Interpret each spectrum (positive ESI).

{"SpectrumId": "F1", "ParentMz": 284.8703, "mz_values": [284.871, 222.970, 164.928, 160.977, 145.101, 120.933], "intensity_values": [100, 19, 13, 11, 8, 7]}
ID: Likely inorganic or metal-containing ion. This scan alone may not settle the call. Observed at 17 s.

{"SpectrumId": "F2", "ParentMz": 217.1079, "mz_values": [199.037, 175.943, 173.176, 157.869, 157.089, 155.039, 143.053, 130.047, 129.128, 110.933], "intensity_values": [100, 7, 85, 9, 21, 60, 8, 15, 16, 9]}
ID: Fragments with one fitting formula: 129.128 C8H17O+. Observed at 85 s.

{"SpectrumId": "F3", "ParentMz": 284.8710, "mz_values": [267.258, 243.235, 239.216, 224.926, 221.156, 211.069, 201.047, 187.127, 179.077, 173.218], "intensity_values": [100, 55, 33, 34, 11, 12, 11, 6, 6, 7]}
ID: Likely inorganic or metal-containing ion. This scan alone may not settle the call. Observed at 135 s.

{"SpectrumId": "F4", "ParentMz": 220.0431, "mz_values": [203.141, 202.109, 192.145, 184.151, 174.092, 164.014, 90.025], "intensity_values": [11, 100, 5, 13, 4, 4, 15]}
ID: Best ion formula, uncertain: C11H10NO2S+. This scan alone may not settle the call. Some main peaks are unassigned, so the spectrum may be mixed. Observed at 167 s.

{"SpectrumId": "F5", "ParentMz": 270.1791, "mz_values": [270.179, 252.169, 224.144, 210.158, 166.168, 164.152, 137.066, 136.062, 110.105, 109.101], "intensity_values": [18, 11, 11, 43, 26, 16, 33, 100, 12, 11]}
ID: Precursor loses H2O to 252.169, C2H4O2 to 210.158. Observed at 167 s.

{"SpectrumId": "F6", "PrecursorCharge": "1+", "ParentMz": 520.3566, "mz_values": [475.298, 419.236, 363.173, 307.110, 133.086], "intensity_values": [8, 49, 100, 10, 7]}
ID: Likely formula C30H47O4P ([M+NH4]+, ion C30H51NO4P+). Observed at 172 s.
Chance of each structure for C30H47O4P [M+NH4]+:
bis(2,4-ditert-butylphenyl) ethyl phosphate, CCOP(=O)(Oc1ccc(C(C)(C)C)cc1C(C)(C)C)Oc1ccc(C(C)(C)C)cc1C(C)(C)C 37%
none of these 63%
Assigned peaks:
m/z 475.298 C28H44O4P+ (C2H7N lost)
m/z 419.236 C24H36O4P+ (C6H15N lost)
m/z 363.173 C20H28O4P+ (C10H23N lost)
m/z 307.110 C16H20O4P+

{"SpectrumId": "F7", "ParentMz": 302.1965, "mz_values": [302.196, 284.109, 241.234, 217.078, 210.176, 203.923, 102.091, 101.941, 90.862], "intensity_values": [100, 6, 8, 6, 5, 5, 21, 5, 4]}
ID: Best ion formula, uncertain: C15H28NO5+. Observed at 177 s.

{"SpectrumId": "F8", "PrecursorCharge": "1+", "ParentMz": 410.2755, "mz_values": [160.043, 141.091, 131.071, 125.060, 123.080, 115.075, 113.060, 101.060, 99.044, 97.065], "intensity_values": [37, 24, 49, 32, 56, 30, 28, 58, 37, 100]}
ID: Likely formula C19H36O8 ([M+NH4]+, ion C19H40NO8+). Observed at 181 s.
Assigned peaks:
m/z 141.091 C8H13O2+
m/z 131.071 C6H11O3+
m/z 125.060 C7H9O2+
m/z 123.080 C8H11O+
m/z 115.075 C6H11O2+
m/z 113.060 C6H9O2+
m/z 101.060 C5H9O2+
m/z 99.044 C5H7O2+
m/z 97.065 C6H9O+

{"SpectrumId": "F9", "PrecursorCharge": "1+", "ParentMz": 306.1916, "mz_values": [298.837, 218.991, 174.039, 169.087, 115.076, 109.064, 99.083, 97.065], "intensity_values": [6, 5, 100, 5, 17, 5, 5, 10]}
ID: Fragments with one fitting formula: 115.076 C6H11O2+, 97.065 C6H9O+. Observed at 182 s.

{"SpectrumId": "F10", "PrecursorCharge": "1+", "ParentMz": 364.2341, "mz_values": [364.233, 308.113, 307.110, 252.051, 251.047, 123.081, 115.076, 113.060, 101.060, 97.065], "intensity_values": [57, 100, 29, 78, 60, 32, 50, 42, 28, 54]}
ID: Best ion formula, uncertain: C17H34NO7+. Observed at 189 s.
Assigned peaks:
m/z 364.233 C17H34NO7+ (precursor)
m/z 123.081 C8H11O+
m/z 115.076 C6H11O2+
m/z 113.060 C6H9O2+
m/z 101.060 C5H9O2+
m/z 97.065 C6H9O+

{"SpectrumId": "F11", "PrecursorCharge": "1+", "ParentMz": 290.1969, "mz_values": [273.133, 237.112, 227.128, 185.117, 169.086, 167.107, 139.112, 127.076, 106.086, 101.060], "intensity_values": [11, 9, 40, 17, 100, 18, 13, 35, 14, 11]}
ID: Likely formula C14H24O5 ([M+NH4]+, ion C14H28NO5+). Observed at 191 s.
Assigned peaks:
m/z 227.128 C12H19O4+ (C2H9NO lost)
m/z 185.117 C10H17O3+ (C4H11NO2 lost)
m/z 139.112 C9H15O+ (C5H13NO4 lost)
m/z 127.076 C7H11O2+ (C7H17NO3 lost)
m/z 101.060 C5H9O2+ (C9H19NO3 lost)

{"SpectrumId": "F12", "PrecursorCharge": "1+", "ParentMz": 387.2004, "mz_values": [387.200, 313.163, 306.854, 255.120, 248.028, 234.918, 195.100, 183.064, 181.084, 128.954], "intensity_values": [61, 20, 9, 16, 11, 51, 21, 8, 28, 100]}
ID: Best ion formula, uncertain: C17H32NaO8+. This scan alone may not settle the call. Some main peaks are unassigned, so the spectrum may be mixed. Observed at 208 s.

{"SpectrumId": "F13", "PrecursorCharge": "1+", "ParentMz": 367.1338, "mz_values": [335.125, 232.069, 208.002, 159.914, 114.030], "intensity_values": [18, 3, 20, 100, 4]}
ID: Ion formula C17H23N2O5S+; adduct and structure open. This scan alone may not settle the call. Some main peaks are unassigned, so the spectrum may be mixed. Observed at 214 s.

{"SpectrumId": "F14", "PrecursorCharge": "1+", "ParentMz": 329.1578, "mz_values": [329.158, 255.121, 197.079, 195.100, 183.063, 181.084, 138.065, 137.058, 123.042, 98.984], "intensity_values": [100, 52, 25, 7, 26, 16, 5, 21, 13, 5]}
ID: Formula candidates: C14H26NaO7+ (98% of fragment height). Observed at 239 s.

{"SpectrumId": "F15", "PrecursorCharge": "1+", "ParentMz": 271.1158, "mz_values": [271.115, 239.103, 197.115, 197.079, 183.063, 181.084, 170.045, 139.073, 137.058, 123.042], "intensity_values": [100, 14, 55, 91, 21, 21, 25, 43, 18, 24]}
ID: Best ion formula, uncertain: C11H20NaO6+. The call may need more than this one scan. Observed at 241 s.
Assigned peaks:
m/z 271.115 C11H20NaO6+ (precursor)
m/z 197.115 C9H18NaO3+ (C2H2O3 lost)
m/z 197.079 C8H14NaO4+ (C3H6O2 lost)
m/z 183.063 C7H12NaO4+ (C4H8O2 lost)
m/z 181.084 C8H14NaO3+ (C3H6O3 lost)
m/z 139.073 C6H12NaO2+ (C5H8O4 lost)
m/z 137.058 C6H10NaO2+ (C5H10O4 lost)
m/z 123.042 C5H8NaO2+ (C6H12O4 lost)

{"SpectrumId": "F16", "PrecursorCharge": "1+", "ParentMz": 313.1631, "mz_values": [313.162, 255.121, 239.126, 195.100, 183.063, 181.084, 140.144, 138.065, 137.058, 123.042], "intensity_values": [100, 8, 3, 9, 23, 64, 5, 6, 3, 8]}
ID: Likely formula C14H26O6 ([M+Na]+, ion C14H26NaO6+). Observed at 242 s.
Assigned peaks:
m/z 313.162 C14H26NaO6+ (precursor)
m/z 255.121 C11H20NaO5+ (C3H6O lost)
m/z 239.126 C11H20NaO4+ (C3H6O2 lost)
m/z 195.100 C9H16NaO3+ (C5H10O3 lost)
m/z 183.063 C7H12NaO4+ (C7H14O2 lost)
m/z 181.084 C8H14NaO3+ (C6H12O3 lost)
m/z 123.042 C5H8NaO2+ (C9H18O4 lost)

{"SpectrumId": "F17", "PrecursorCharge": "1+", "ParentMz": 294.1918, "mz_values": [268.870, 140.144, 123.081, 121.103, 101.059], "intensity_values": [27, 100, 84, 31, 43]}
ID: Best ion formula, uncertain: C13H28NO6+. The call may need more than this one scan. Observed at 248 s.
Assigned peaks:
m/z 123.081 C8H11O+ (C5H17NO5 lost)
m/z 101.059 C5H9O2+ (C8H19NO4 lost)

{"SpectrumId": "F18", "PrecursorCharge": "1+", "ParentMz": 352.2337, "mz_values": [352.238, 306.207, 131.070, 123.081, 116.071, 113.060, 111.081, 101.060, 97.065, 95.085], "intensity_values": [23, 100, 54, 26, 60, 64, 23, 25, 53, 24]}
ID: Ion formula C16H34NO7+; adduct and structure open. This scan alone may not settle the call. Observed at 250 s.
Assigned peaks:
m/z 352.238 C16H34NO7+ (precursor)
m/z 131.070 C6H11O3+
m/z 123.081 C8H11O+
m/z 113.060 C6H9O2+
m/z 111.081 C7H11O+
m/z 101.060 C5H9O2+
m/z 97.065 C6H9O+
m/z 95.085 C7H11+

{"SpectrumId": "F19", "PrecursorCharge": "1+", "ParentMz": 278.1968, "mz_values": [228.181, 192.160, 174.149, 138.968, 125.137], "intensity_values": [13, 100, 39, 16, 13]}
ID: Fragments with one fitting formula: 174.149 C9H20NO2+. Formula candidates: C13H28NO5+ (59% of fragment height). Observed at 251 s.

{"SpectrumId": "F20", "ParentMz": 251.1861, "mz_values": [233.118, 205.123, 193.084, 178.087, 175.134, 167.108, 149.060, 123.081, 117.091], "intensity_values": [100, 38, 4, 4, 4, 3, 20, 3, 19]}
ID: Best ion formula, uncertain: C12H27O5+. Some main peaks are unassigned, so the spectrum may be mixed. Observed at 257 s.

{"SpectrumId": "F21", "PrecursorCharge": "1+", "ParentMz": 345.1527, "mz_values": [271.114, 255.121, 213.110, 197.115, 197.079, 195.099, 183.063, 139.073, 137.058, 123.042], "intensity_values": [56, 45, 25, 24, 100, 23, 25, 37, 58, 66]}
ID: Likely formula C14H26O8 ([M+Na]+, ion C14H26NaO8+). Observed at 263 s.
Assigned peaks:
m/z 255.121 C11H20NaO5+ (C3H6O3 lost)
m/z 213.110 C9H18NaO4+ (C5H8O4 lost)
m/z 197.115 C9H18NaO3+ (C5H8O5 lost)
m/z 197.079 C8H14NaO4+ (C6H12O4 lost)
m/z 195.099 C9H16NaO3+ (C5H10O5 lost)
m/z 183.063 C7H12NaO4+ (C7H14O4 lost)
m/z 139.073 C6H12NaO2+
m/z 137.058 C6H10NaO2+
m/z 123.042 C5H8NaO2+

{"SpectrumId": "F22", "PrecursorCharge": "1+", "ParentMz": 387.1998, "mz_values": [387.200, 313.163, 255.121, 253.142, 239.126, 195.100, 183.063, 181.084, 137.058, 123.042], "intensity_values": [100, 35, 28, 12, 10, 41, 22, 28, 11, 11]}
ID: Likely formula C17H32O8 ([M+Na]+, ion C17H32NaO8+). Observed at 265 s.
Assigned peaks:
m/z 387.200 C17H32NaO8+ (precursor)
m/z 313.163 C14H26NaO6+ (C3H6O2 lost)
m/z 255.121 C11H20NaO5+ (C6H12O3 lost)
m/z 253.142 C12H22NaO4+ (C5H10O4 lost)
m/z 239.126 C11H20NaO4+ (C6H12O4 lost)
m/z 195.100 C9H16NaO3+ (C8H16O5 lost)
m/z 183.063 C7H12NaO4+
m/z 181.084 C8H14NaO3+
m/z 137.058 C6H10NaO2+
m/z 123.042 C5H8NaO2+

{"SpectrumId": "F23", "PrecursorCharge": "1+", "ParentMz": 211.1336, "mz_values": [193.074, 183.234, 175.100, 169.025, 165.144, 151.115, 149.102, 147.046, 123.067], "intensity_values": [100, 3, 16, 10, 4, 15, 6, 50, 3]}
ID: Ion formula C12H19O3+; adduct and structure open. This scan alone may not settle the call. Some main peaks are unassigned, so the spectrum may be mixed. Observed at 276 s.

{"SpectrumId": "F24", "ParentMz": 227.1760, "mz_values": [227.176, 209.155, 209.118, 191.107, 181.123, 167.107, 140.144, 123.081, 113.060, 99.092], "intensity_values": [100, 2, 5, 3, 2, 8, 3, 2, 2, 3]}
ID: Fragments with one fitting formula: 167.107 C10H15O2+, 140.144 C9H18N+, 123.081 C8H11O+, 113.060 C6H9O2+, 99.092 C5H11N2+. Observed at 281 s.

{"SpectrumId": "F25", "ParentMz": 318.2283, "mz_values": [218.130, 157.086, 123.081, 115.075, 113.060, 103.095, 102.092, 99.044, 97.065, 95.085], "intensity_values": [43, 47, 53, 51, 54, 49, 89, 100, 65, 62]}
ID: Formula candidates: C16H32NO5+ (71% of fragment height). The first would be C16H31NO5 as [M+H]+. Assuming C16H32NO5+: assigned ions: 157.086 C8H13O3+, 123.081 C8H11O+, 115.075 C6H11O2+, 113.060 C6H9O2+, 102.092 C5H12NO+, 99.044 C5H7O2+, 97.065 C6H9O+, 95.085 C7H11+. Observed at 290 s.

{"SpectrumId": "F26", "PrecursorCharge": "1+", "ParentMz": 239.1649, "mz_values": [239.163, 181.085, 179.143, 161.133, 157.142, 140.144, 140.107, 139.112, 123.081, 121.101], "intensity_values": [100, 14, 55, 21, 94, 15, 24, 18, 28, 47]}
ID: Precursor loses C2H4O2 to 179.143. Fragments with one fitting formula: 161.133 C12H17+, 139.112 C9H15O+, 123.081 C8H11O+, 121.101 C9H13+. Observed at 303 s.

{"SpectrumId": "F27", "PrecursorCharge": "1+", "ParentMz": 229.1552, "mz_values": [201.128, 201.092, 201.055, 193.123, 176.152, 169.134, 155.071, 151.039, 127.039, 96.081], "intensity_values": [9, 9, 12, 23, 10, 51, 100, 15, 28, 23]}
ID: Best ion formula, uncertain: C11H21N2O3+. This scan alone may not settle the call. Observed at 306 s.
Assigned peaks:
m/z 169.134 C9H17N2O+ (C2H4O2 lost)
m/z 155.071 C8H11O3+ (C3H10N2 lost)
m/z 127.039 C6H7O3+ (C5H14N2 lost)
m/z 96.081 C6H10N+ (C5H11NO3 lost)

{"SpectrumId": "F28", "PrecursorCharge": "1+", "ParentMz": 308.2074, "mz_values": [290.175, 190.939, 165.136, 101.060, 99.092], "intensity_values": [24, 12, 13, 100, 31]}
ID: Best ion formula, uncertain: C14H30NO6+. Observed at 317 s.
Assigned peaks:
m/z 101.060 C5H9O2+

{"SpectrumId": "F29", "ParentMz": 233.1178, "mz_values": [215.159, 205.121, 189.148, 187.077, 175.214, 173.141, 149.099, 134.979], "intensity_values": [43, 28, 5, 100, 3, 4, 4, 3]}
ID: Ion formula C14H17O3+; adduct and structure open. This scan alone may not settle the call. Observed at 328 s.

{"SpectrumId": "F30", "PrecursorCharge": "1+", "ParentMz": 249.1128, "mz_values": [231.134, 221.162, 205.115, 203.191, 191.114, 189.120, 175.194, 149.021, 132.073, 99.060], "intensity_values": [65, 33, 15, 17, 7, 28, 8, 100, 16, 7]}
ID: Ion formula C14H17O4+; adduct and structure open. This scan alone may not settle the call. Some main peaks are unassigned, so the spectrum may be mixed. Observed at 331 s.

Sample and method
Organism: Homo sapiens
Acquired on: LTQ Orbitrap Velos
Preparation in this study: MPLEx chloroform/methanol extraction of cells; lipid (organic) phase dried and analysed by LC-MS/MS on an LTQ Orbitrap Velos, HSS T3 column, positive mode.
Treatment: mock infection (no virus)
Method: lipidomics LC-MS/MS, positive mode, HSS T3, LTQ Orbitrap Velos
Material: primary lung fibroblasts
Time: 36 h
Data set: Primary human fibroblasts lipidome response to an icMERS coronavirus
